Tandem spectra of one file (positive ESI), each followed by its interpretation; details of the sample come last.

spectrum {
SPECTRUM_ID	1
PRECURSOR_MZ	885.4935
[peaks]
105.032(4)
119.086(5) C9H11+
123.083(5)
162.127(6)
175.082(4)
177.091(12) C11H13O2+
178.094(4)
195.093(5)
243.129(5)
277.219(5)
291.069(4)
342.275(5)
344.223(4)
345.139(7) C12H25O11+
352.229(5)
385.108(5)
411.382(4) C26H51O3+
417.193(10)
423.204(5)
454.308(4)
511.243(5) C24H40NaO10+
543.378(4)
545.233(9)
563.366(7)
599.280(6)
882.575(10)
883.680(5)
885.496(100) C47H74NaO14+ (precursor)
}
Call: Ion C47H74NaO14+, likely [M+Na]+ of C47H74O14; structure open. This ion alone may not settle the call. Retention time: 8.6 min.

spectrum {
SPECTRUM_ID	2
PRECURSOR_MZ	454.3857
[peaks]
107.083(5)
108.082(7) C7H10N+
109.102(5) C8H13+
111.042(9) C6H7O2+
115.070(5)
123.045(4)
132.005(4)
135.078(7) C9H11O+
143.111(4)
154.120(7) C9H16NO+
155.102(9)
175.016(26)
177.090(5) C11H13O2+
178.100(5)
179.105(23) C11H15O2+
180.110(6)
180.134(4)
196.127(7)
264.270(5)
300.288(5) C18H38NO2+
397.382(4)
413.181(8)
414.191(7)
415.351(9)
436.377(100) C27H50NO3+ (loss of H2O)
437.377(25)
438.383(5)
454.385(59) C27H52NO4+ (precursor)
}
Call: Ion formula probably C27H52NO4+. This scan alone may not settle the call. Retention time: 8.7 min.

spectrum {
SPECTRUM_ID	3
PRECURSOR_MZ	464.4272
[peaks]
105.026(6)
109.078(7)
141.160(8)
149.022(24)
151.119(7)
177.092(6)
177.099(6)
177.107(12)
195.121(37) C8H19O5+
196.124(16)
197.129(7)
197.220(13)
201.106(6)
207.048(7)
209.092(8)
211.249(7)
230.159(6)
243.203(6)
253.286(6) C18H37+
341.339(11)
342.326(6)
359.367(6)
445.362(8)
447.403(100) C26H55O5+ (loss of NH3)
448.406(36)
449.419(10)
461.352(11)
462.343(9)
}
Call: Ion formula probably C26H58NO5+. This scan alone may not settle the call. Retention time: 8.7 min.
Ranked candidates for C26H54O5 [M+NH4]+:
  2-[2-[2-(2-octadecoxyethoxy)ethoxy]ethoxy]ethanol, CCCCCCCCCCCCCCCCCCOCCOCCOCCOCCO: 24%
  not listed: 76%

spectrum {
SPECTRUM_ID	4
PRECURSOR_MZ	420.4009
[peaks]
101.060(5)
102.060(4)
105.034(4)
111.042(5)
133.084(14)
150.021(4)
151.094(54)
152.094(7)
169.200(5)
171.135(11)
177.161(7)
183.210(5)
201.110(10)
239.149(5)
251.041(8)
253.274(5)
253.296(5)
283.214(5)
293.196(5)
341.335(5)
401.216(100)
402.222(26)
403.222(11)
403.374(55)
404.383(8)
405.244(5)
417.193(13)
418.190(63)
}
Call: Ion formula probably C24H54NO4+. This scan alone may not settle the call. Some main peaks are unassigned, so the spectrum may be mixed. Retention time: 8.7 min.

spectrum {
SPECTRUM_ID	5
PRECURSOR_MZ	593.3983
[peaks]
105.035(6) C7H5O+
111.045(11) C6H7O2+
139.070(6) C6H12NaO2+
141.070(6) C11H9+
149.097(5) C10H13O+
162.981(6)
177.087(26) C9H14NaO2+
179.143(6) C12H19O+
191.139(6) C11H20NaO+
191.178(5)
195.101(5) C11H15O3+
201.109(5)
214.127(5)
247.169(6) C16H23O2+
251.124(5)
273.168(8)
278.186(6)
315.233(8) C21H31O2+
323.218(11)
377.194(16) C19H30NaO6+
401.215(10)
402.223(8)
473.272(8)
576.588(6)
577.296(10)
587.905(9)
591.457(21)
593.401(100) C32H58NaO8+ (precursor)
}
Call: Ion C32H58NaO8+, likely [M+Na]+ of C32H58O8; structure open. Class: Fatty Acyls. This ion alone may not settle the call. Retention time: 8.7 min.

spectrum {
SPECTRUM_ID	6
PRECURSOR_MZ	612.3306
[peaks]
105.033(23) C7H5O+
111.043(17) C6H7O2+
177.090(100) C11H13O2+
178.094(17)
201.108(12)
273.168(56) C14H25O5+
274.177(17) C17H24NO2+
277.216(9) C18H29O2+
293.211(8) C18H29O3+
295.225(14) C18H31O3+
305.135(7) C17H21O5+
309.281(10) C20H37O2+
313.264(9)
341.268(7) C20H37O4+
377.193(64) C21H29O6+
378.189(18) C20H28NO6+
379.201(9)
401.214(39) C20H33O8+
402.218(29)
411.363(12)
473.273(14) C24H41O9+
474.284(18)
523.259(8)
577.301(31) C31H45O10+ (loss of H2O + NH3)
578.303(18)
595.311(21) C31H47O11+ (loss of NH3)
596.313(9)
609.386(7)
}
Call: Ion formula probably C31H50NO11+. This scan alone may not settle the call. Retention time: 8.7 min.

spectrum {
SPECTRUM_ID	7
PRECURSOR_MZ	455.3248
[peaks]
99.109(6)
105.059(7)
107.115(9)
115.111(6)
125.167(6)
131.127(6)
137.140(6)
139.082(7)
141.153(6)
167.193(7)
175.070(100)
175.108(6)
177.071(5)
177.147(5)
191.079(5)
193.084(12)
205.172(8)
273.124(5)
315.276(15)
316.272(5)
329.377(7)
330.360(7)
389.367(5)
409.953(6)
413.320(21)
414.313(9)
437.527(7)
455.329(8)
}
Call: Ion formula probably C26H48O4P+. This scan alone may not settle the call. Some main peaks are unassigned, so the spectrum may be mixed. Retention time: 8.8 min.

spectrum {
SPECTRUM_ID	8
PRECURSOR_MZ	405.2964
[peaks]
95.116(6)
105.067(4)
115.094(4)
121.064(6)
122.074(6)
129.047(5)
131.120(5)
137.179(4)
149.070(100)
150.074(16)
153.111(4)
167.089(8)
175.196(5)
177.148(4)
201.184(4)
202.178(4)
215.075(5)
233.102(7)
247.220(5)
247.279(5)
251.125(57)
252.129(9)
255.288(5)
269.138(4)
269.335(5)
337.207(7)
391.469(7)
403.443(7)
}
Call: Ion formula probably C25H41O4+. This scan alone may not settle the call. Some main peaks are unassigned, so the spectrum may be mixed. Retention time: 8.8 min.

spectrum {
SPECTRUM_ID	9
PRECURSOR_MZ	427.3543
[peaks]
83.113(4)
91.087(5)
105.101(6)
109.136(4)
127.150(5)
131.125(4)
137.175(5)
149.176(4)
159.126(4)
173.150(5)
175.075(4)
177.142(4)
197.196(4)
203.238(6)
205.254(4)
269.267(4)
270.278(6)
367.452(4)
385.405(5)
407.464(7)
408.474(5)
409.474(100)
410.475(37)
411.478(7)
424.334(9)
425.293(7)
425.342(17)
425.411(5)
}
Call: Ion formula probably C29H47O2+. This scan alone may not settle the call. Some main peaks are unassigned, so the spectrum may be mixed. Retention time: 8.8 min.

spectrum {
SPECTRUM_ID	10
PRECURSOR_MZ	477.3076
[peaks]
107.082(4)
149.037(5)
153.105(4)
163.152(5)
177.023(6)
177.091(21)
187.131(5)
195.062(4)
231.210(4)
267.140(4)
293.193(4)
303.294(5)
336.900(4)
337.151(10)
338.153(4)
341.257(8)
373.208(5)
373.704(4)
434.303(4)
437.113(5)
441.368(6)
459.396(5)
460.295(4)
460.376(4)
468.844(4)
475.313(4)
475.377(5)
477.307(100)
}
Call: The ion is C26H47NaO4P+. This scan alone may not settle the call. Retention time: 8.8 min.

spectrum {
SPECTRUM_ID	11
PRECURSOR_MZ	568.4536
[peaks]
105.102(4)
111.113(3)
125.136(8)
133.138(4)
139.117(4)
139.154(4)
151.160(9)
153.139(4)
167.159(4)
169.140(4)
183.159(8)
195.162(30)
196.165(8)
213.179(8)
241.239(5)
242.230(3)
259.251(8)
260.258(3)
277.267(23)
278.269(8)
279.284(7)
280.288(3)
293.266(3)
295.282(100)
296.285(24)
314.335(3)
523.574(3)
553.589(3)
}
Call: The ion is C33H62NO6+. This scan alone may not settle the call. Retention time: 8.8 min.

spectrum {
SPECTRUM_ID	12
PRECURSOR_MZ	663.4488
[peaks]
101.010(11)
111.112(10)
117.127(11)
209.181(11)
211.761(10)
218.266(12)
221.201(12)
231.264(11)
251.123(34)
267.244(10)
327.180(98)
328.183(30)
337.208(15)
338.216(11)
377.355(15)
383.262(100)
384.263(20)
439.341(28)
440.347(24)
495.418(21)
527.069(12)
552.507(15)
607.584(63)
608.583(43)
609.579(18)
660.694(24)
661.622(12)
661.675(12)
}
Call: Ion formula probably C42H64O4P+. This scan alone may not settle the call. Retention time: 8.9 min.

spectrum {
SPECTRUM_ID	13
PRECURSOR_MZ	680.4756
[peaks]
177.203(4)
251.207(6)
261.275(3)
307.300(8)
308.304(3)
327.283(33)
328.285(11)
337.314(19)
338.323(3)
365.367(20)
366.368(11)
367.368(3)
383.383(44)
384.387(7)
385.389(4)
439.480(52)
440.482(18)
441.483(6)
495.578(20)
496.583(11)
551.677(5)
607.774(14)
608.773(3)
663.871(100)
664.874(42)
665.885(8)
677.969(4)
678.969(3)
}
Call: Ion formula probably C42H67NO4P+. This scan alone may not settle the call. Some main peaks are unassigned, so the spectrum may be mixed. Retention time: 8.9 min.

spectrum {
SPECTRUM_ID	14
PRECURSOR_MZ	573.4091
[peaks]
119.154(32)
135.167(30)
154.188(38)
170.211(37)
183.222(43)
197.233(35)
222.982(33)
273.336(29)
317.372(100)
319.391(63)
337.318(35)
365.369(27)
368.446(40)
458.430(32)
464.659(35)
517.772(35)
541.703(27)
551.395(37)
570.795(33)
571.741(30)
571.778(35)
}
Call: Ion formula probably C33H58NaO6+. This ion alone may not settle the call. Retention time: 8.9 min.

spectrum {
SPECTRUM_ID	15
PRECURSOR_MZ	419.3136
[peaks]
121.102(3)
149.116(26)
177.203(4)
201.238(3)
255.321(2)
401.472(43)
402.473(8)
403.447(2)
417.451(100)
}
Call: Ion formula probably C26H43O4+. This scan alone may not settle the call. Some main peaks are unassigned, so the spectrum may be mixed. Retention time: 8.9 min.

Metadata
Source: Homo sapiens
Instrument: maXis
Material: skin swab
Study: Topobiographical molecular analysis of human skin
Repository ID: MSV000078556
